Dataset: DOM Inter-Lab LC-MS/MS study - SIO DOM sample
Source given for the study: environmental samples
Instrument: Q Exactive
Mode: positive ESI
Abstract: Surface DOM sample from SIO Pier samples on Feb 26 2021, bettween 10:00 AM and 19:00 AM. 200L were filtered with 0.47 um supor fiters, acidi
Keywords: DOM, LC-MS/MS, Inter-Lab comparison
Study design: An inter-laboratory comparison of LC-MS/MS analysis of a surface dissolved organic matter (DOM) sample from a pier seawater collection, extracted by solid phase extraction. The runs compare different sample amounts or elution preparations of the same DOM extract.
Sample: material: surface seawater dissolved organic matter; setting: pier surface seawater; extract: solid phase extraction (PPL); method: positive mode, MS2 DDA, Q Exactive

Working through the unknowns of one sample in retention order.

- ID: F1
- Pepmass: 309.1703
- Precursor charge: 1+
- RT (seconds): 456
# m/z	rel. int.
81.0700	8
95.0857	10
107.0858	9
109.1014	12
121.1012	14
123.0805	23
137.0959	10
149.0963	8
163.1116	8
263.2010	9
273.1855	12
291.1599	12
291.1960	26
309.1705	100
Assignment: Neutral losses: H2O to 291.1599, C6H10O4 to 163.1116. By mass alone: 149.0963 C10H13O+, 109.1014 C8H13+, 107.0858 C8H11+, 95.0857 C7H11+, 81.0700 C6H9+.

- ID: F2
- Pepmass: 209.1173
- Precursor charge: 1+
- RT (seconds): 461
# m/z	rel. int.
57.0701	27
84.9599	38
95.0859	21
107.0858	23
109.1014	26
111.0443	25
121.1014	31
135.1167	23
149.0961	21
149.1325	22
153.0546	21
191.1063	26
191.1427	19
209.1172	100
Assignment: Ion formula C12H17O3+; adduct and structure open. Estimated probability 0.99.
Peaks:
- m/z 209.1172 C12H17O3+ precursor
- m/z 191.1063 C12H15O2+
- m/z 153.0546 C8H9O3+
- m/z 149.0961 C10H13O+
- m/z 135.1167 C10H15+
- m/z 111.0443 C6H7O2+
- m/z 109.1014 C8H13+
- m/z 107.0858 C8H11+
- m/z 95.0859 C7H11+
- m/z 57.0701 C4H9+

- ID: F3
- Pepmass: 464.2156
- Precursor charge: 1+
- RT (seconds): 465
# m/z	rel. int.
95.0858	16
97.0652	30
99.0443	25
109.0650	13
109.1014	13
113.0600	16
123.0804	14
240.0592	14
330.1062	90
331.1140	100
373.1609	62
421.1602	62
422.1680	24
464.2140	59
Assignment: Neutral losses: C3H6 to 422.1680. By mass alone: 113.0600 C6H9O2+, 109.1014 C8H13+, 109.0650 C7H9O+, 99.0443 C5H7O2+, 97.0652 C6H9O+, 95.0858 C7H11+.

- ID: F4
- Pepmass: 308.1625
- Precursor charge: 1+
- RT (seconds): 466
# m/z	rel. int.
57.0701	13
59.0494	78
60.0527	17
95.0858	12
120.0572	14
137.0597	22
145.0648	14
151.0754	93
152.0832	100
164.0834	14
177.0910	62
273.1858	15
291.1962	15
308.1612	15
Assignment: Tentative formulas, best first: C13H27NO5P+ 0.14. By mass alone: 95.0858 C7H11+, 59.0494 C3H7O+, 57.0701 C4H9+.

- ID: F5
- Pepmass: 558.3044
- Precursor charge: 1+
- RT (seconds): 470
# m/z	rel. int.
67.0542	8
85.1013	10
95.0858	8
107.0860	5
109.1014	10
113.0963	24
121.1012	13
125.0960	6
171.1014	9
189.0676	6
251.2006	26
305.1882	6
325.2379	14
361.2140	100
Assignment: Tentative formulas, best first: C24H49NO11P+ 0.39; C29H45NNaO8+ 0.11. By mass alone: 125.0960 C8H13O+, 113.0963 C7H13O+, 109.1014 C8H13+, 107.0860 C8H11+, 95.0858 C7H11+, 85.1013 C6H13+, 67.0542 C5H7+.

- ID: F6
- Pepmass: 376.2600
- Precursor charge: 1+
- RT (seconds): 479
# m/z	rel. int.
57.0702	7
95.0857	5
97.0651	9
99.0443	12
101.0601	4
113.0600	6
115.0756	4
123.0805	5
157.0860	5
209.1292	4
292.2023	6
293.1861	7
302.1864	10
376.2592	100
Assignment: Tentative formulas, best first: C21H34N3O3+ 0.78. If right, neutral C21H33N3O3, [M+H]+. If C21H34N3O3+: fragment formulas: 302.1864 C17H24N3O2+, 293.1861 C16H25N2O3+, 292.2023 C16H26N3O2+, 209.1292 C11H17N2O2+, 157.0860 C8H13O3+, 115.0756 C6H11O2+, 113.0600 C6H9O2+, 101.0601 C5H9O2+, 99.0443 C5H7O2+, 97.0651 C6H9O+, 95.0857 C7H11+, 57.0702 C4H9+.

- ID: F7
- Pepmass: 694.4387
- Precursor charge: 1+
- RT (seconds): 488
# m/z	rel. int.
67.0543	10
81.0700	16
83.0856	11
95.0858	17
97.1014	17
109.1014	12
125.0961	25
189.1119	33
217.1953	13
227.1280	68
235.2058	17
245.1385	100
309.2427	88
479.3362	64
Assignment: Tentative formulas, best first: C34H64NO13+ 0.64. If right, neutral C34H60O13, [M+NH4]+. If C34H64NO13+: fragments: 309.2427 C19H33O3+, 245.1385 C12H21O5+, 235.2058 C16H27O+, 227.1280 C12H19O4+, 217.1953 C16H25+, 189.1119 C9H17O4+, 125.0961 C8H13O+, 109.1014 C8H13+, 97.1014 C7H13+, 95.0858 C7H11+, 83.0856 C6H11+, 81.0700 C6H9+, 67.0543 C5H7+.

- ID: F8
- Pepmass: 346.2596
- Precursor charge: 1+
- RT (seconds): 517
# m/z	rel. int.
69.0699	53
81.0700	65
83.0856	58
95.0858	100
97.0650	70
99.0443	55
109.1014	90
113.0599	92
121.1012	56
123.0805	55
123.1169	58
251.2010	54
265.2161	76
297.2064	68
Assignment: Likely formula C18H32O5 ([M+NH4]+, ion C18H36NO5+). Estimated probability 0.90.
Peaks:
- m/z 297.2064 C17H29O4+
- m/z 265.2161 C17H29O2+
- m/z 251.2010 C16H27O2+
- m/z 123.1169 C9H15+
- m/z 113.0599 C6H9O2+
- m/z 109.1014 C8H13+
- m/z 99.0443 C5H7O2+
- m/z 97.0650 C6H9O+
- m/z 95.0858 C7H11+
- m/z 83.0856 C6H11+
- m/z 81.0700 C6H9+
- m/z 69.0699 C5H9+

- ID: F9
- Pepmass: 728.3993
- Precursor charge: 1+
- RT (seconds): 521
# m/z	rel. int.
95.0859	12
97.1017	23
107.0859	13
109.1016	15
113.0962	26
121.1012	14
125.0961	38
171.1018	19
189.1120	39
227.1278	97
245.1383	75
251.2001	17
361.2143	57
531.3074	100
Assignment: Tentative formulas, best first: C33H63NO14P+ 0.26. By mass alone: 171.1018 C9H15O3+, 125.0961 C8H13O+, 113.0962 C7H13O+, 109.1016 C8H13+, 107.0859 C8H11+, 97.1017 C7H13+, 95.0859 C7H11+.

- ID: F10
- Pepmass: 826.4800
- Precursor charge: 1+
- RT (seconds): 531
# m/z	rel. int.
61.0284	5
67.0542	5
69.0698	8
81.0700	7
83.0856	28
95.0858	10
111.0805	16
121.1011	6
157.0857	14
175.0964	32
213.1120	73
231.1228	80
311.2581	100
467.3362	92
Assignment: By mass alone: 111.0805 C7H11O+, 95.0858 C7H11+, 83.0856 C6H11+, 81.0700 C6H9+, 69.0698 C5H9+, 67.0542 C5H7+.

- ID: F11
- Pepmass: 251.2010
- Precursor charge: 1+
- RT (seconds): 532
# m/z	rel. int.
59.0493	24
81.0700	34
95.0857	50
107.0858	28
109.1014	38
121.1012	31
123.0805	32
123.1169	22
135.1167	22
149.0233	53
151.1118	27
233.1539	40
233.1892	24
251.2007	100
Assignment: Ion formula C16H27O2+; adduct and structure open. Estimated probability 1.00.
Peaks:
- m/z 251.2007 C16H27O2+ precursor
- m/z 233.1892 C16H25O+
- m/z 151.1118 C10H15O+
- m/z 135.1167 C10H15+
- m/z 123.1169 C9H15+
- m/z 109.1014 C8H13+
- m/z 107.0858 C8H11+
- m/z 95.0857 C7H11+
- m/z 81.0700 C6H9+
- m/z 59.0493 C3H7O+

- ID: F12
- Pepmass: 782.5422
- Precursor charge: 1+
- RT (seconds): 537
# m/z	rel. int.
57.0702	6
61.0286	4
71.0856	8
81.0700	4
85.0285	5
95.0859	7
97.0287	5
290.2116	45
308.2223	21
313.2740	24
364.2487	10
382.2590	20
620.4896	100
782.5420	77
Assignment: Neutral losses: C6H10O5 to 620.4896. By mass alone: 97.0287 C5H5O2+, 95.0859 C7H11+, 85.0285 C4H5O2+, 71.0856 C5H11+, 57.0702 C4H9+.

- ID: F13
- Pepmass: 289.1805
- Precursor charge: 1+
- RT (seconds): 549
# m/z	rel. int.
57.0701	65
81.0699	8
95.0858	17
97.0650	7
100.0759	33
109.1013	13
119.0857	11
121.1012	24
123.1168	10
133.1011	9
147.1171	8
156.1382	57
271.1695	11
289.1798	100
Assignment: Best ion formula, uncertain: C18H25O3+. Estimated probability 0.82.
Peaks:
- m/z 289.1798 C18H25O3+ precursor
- m/z 271.1695 C18H23O2+
- m/z 147.1171 C11H15+
- m/z 133.1011 C10H13+
- m/z 123.1168 C9H15+
- m/z 119.0857 C9H11+
- m/z 109.1013 C8H13+
- m/z 97.0650 C6H9O+
- m/z 95.0858 C7H11+
- m/z 81.0699 C6H9+
- m/z 57.0701 C4H9+

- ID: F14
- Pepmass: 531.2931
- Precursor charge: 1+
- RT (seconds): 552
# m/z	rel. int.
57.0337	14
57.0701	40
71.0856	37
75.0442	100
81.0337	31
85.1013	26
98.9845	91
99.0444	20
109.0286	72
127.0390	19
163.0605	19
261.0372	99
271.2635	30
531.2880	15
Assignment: A weak lead: LPI O-14:0, C23H47O11P, [M+H]+. Estimated probability 0.64.
Peaks:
- m/z 531.2880 C23H48O11P+ precursor
- m/z 271.2635 C17H35O2+
- m/z 261.0372 C6H14O9P+
- m/z 163.0605 C6H11O5+
- m/z 127.0390 C6H7O3+
- m/z 109.0286 C6H5O2+
- m/z 99.0444 C5H7O2+
- m/z 98.9845 H4O4P+
- m/z 85.1013 C6H13+
- m/z 81.0337 C5H5O+
- m/z 75.0442 C3H7O2+
- m/z 71.0856 C5H11+
- m/z 57.0701 C4H9+
- m/z 57.0337 C3H5O+

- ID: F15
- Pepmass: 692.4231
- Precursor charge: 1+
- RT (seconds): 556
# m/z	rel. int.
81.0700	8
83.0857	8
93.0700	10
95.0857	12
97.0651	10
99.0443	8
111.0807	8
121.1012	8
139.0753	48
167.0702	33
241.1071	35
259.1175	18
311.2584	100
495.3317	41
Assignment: Tentative formulas, best first: C34H62NO13+ 0.65. If right, neutral C34H58O13, [M+NH4]+. If C34H62NO13+: peaks explained: 495.3317 C28H47O7+, 311.2584 C19H35O3+, 259.1175 C12H19O6+, 241.1071 C12H17O5+, 167.0702 C9H11O3+, 139.0753 C8H11O2+, 111.0807 C7H11O+, 99.0443 C5H7O2+, 97.0651 C6H9O+, 95.0857 C7H11+, 93.0700 C7H9+, 83.0857 C6H11+, 81.0700 C6H9+.

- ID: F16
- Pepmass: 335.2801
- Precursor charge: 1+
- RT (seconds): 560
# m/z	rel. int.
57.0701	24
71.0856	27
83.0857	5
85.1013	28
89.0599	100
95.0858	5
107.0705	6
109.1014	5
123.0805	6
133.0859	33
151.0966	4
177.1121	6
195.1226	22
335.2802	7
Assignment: Tentatively 2-[2-[2-(2-decoxyethoxy)ethoxy]ethoxy]ethanol, CCCCCCCCCCOCCOCCOCCOCCO or a related isomer (C18H38O5, [M+H]+). Class: Organooxygen compounds. Estimated probability 0.68.
Structure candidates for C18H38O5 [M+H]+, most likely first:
- 2-[2-[2-(2-decoxyethoxy)ethoxy]ethoxy]ethanol, CCCCCCCCCCOCCOCCOCCOCCO: 0.68
- something else: 0.32
Peaks:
- m/z 335.2802 C18H39O5+ precursor
- m/z 195.1226 C8H19O5+
- m/z 109.1014 C8H13+
- m/z 107.0705 C4H11O3+
- m/z 95.0858 C7H11+
- m/z 85.1013 C6H13+
- m/z 83.0857 C6H11+
- m/z 71.0856 C5H11+
- m/z 57.0701 C4H9+

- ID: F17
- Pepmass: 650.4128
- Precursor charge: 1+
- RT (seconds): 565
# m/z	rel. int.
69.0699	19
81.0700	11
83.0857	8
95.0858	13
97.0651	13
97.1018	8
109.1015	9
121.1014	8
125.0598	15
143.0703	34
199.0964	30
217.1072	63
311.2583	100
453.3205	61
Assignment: Tentative formulas, best first: C32H60NO12+ 0.63. If right, neutral C32H56O12, [M+NH4]+. If C32H60NO12+: fragments: 453.3205 C26H45O6+, 311.2583 C19H35O3+, 217.1072 C10H17O5+, 199.0964 C10H15O4+, 143.0703 C7H11O3+, 125.0598 C7H9O2+, 109.1015 C8H13+, 97.1018 C7H13+, 97.0651 C6H9O+, 95.0858 C7H11+, 83.0857 C6H11+, 81.0700 C6H9+, 69.0699 C5H9+.

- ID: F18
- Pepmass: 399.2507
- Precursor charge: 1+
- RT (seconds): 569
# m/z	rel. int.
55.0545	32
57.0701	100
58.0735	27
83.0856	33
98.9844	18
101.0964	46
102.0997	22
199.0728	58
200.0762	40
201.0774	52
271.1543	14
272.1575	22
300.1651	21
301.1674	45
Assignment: [M+H]+ of C18H39O7P; best candidate, uncertain: Tri(butoxyethyl)phosphate, CCCCOCCOP(=O)(OCCOCCCC)OCCOCCCC. Class: Organic phosphoric acids and derivatives. Estimated probability 0.61.
Structure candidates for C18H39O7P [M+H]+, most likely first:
- Tri(butoxyethyl)phosphate, CCCCOCCOP(=O)(OCCOCCCC)OCCOCCCC: 0.61
- tris[2-(2-methylpropoxy)ethyl] phosphate, CC(C)COCCOP(=O)(OCCOCC(C)C)OCCOCC(C)C: 0.04
- something else: 0.35
Peaks:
- m/z 199.0728 C6H16O5P+
- m/z 101.0964 C6H13O+
- m/z 98.9844 H4O4P+
- m/z 83.0856 C6H11+
- m/z 57.0701 C4H9+
- m/z 55.0545 C4H7+

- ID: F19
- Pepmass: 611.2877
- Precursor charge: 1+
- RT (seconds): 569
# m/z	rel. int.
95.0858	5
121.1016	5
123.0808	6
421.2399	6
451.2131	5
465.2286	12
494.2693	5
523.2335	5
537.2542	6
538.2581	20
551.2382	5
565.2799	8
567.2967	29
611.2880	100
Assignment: Likely formula C35H38N4O6 ([M+H]+, ion C35H39N4O6+). Estimated probability 0.79.
Peaks:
- m/z 611.2880 C35H39N4O6+ precursor
- m/z 567.2967 C34H39N4O4+
- m/z 565.2799 C34H37N4O4+
- m/z 538.2581 C34H36NO5+
- m/z 523.2335 C31H31N4O4+
- m/z 494.2693 C33H36NO3+
- m/z 465.2286 C29H29N4O2+
- m/z 421.2399 C28H29N4+
- m/z 95.0858 C7H11+

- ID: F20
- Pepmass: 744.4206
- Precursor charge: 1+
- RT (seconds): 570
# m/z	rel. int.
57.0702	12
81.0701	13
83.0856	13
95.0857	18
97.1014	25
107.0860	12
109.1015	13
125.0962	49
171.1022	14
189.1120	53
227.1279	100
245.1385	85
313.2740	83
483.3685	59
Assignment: A weak lead: SQDG 25:1;O2, C34H62O14S, [M+NH4]+. Estimated probability 0.89.
Peaks:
- m/z 483.3685 C28H51O6+
- m/z 313.2740 C19H37O3+
- m/z 245.1385 C12H21O5+
- m/z 227.1279 C12H19O4+
- m/z 189.1120 C9H17O4+
- m/z 171.1022 C9H15O3+
- m/z 125.0962 C8H13O+
- m/z 109.1015 C8H13+
- m/z 107.0860 C8H11+
- m/z 97.1014 C7H13+
- m/z 95.0857 C7H11+
- m/z 83.0856 C6H11+
- m/z 81.0701 C6H9+
- m/z 57.0702 C4H9+

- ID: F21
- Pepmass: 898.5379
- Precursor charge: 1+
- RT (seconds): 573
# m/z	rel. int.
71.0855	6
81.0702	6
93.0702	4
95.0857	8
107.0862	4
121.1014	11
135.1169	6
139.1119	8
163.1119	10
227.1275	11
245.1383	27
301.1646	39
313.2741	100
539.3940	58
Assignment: Likely formula C43H76O18 ([M+NH4]+, ion C43H80NO18+). Estimated probability 0.79.
Peaks:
- m/z 539.3940 C31H55O7+
- m/z 313.2741 C19H37O3+
- m/z 301.1646 C15H25O6+
- m/z 245.1383 C12H21O5+
- m/z 227.1275 C12H19O4+
- m/z 163.1119 C11H15O+
- m/z 139.1119 C9H15O+
- m/z 135.1169 C10H15+
- m/z 95.0857 C7H11+
- m/z 93.0702 C7H9+
- m/z 81.0702 C6H9+
- m/z 71.0855 C5H11+

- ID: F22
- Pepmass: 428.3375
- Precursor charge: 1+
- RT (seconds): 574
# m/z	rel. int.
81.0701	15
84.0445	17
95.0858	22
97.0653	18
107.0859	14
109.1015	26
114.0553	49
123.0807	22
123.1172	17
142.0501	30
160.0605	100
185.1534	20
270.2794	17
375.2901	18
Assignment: By mass alone: 142.0501 C6H8NO3+, 123.1172 C9H15+, 114.0553 C5H8NO2+, 109.1015 C8H13+, 107.0859 C8H11+, 97.0653 C6H9O+, 95.0858 C7H11+, 84.0445 C4H6NO+, 81.0701 C6H9+. Often a marker: 84.0445 (glutamate or glutamine fragment); isomers are possible.

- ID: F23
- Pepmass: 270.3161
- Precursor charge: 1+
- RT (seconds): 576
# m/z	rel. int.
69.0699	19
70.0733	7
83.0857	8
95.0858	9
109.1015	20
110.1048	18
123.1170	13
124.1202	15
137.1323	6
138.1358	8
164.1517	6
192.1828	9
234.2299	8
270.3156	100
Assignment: By mass alone: 69.0699 C5H9+.

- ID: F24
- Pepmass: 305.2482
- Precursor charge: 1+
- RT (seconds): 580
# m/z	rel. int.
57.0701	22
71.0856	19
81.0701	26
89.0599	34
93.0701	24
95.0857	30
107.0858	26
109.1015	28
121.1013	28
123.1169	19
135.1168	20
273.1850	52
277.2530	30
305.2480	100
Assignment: Ion formula C20H33O2+; adduct and structure open. Estimated probability 1.00.
Peaks:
- m/z 305.2480 C20H33O2+ precursor
- m/z 277.2530 C19H33O+
- m/z 135.1168 C10H15+
- m/z 123.1169 C9H15+
- m/z 109.1015 C8H13+
- m/z 107.0858 C8H11+
- m/z 95.0857 C7H11+
- m/z 93.0701 C7H9+
- m/z 81.0701 C6H9+
- m/z 71.0856 C5H11+
- m/z 57.0701 C4H9+

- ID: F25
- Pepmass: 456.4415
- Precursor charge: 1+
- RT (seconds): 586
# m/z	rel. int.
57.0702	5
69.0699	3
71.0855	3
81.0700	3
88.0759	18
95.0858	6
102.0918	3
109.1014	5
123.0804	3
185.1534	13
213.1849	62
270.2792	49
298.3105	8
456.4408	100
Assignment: Best ion formula, uncertain: C28H58NO3+. Estimated probability 0.77.
Peaks:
- m/z 456.4408 C28H58NO3+ precursor
- m/z 298.3105 C19H40NO+
- m/z 270.2792 C17H36NO+
- m/z 213.1849 C13H25O2+
- m/z 185.1534 C11H21O2+
- m/z 109.1014 C8H13+
- m/z 95.0858 C7H11+
- m/z 81.0700 C6H9+
- m/z 71.0855 C5H11+
- m/z 69.0699 C5H9+
- m/z 57.0702 C4H9+

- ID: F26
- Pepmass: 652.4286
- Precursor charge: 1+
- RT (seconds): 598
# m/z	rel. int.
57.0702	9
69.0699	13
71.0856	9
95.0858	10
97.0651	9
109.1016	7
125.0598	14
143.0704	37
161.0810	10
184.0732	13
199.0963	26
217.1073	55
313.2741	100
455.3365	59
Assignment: Tentative formulas, best first: C32H62NO12+ 0.67. If right, neutral C32H58O12, [M+NH4]+. If C32H62NO12+: fragments: 455.3365 C26H47O6+, 313.2741 C19H37O3+, 217.1073 C10H17O5+, 199.0963 C10H15O4+, 161.0810 C7H13O4+, 143.0704 C7H11O3+, 125.0598 C7H9O2+, 109.1016 C8H13+, 97.0651 C6H9O+, 95.0858 C7H11+, 71.0856 C5H11+, 69.0699 C5H9+, 57.0702 C4H9+.

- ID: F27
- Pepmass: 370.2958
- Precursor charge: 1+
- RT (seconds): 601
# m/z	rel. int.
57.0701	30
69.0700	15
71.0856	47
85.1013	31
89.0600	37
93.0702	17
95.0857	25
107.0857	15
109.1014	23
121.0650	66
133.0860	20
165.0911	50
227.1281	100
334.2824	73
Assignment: Probably MG 18:3, C21H36O4, as [M+NH4]+. Estimated probability 0.80.
Peaks:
- m/z 227.1281 C12H19O4+
- m/z 165.0911 C10H13O2+
- m/z 121.0650 C8H9O+
- m/z 109.1014 C8H13+
- m/z 107.0857 C8H11+
- m/z 95.0857 C7H11+
- m/z 93.0702 C7H9+
- m/z 85.1013 C6H13+
- m/z 71.0856 C5H11+
- m/z 69.0700 C5H9+
- m/z 57.0701 C4H9+

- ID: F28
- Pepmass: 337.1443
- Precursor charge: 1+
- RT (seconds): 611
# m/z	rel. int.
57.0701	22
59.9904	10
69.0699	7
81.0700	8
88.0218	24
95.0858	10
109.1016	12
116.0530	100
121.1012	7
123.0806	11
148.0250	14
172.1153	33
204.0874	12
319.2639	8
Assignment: By mass alone: 109.1016 C8H13+, 95.0858 C7H11+, 81.0700 C6H9+, 69.0699 C5H9+, 57.0701 C4H9+.

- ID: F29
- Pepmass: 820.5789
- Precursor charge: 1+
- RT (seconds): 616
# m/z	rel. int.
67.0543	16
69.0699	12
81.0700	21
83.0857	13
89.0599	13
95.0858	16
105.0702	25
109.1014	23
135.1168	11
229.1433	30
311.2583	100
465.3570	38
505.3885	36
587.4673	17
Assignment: By mass alone: 135.1168 C10H15+, 109.1014 C8H13+, 105.0702 C8H9+, 95.0858 C7H11+, 89.0599 C4H9O2+, 83.0857 C6H11+, 81.0700 C6H9+, 69.0699 C5H9+, 67.0543 C5H7+.
